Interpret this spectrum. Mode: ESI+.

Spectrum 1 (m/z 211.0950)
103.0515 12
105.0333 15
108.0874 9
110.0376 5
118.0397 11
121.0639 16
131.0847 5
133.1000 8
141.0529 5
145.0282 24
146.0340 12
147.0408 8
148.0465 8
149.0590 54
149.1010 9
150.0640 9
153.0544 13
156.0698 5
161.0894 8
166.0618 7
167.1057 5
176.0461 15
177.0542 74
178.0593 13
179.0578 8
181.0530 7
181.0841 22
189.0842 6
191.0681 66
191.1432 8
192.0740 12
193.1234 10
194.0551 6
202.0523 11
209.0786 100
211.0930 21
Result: Best ion formula, uncertain: C11H15O4+. This scan alone may not settle the call. Confidence 0.54. RT 178 s.
Peak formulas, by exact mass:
  105.0333 C7H5O+
  121.0639 C8H9O+
  131.0847 C10H11+
  133.1000 C10H13+
  141.0529 C7H9O3+
  145.0282 C9H5O2+
  149.0590 C9H9O2+
  153.0544 C8H9O3+
  167.1057 C10H15O2+
  177.0542 C10H9O3+
  181.0841 C10H13O3+
  211.0930 C11H15O4+ precursor

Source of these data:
Sample origin: Homo sapiens
MS platform: maXis
Study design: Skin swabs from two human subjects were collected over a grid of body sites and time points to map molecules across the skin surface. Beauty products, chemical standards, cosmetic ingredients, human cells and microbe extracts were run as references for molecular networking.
Material: skin swab
Dataset: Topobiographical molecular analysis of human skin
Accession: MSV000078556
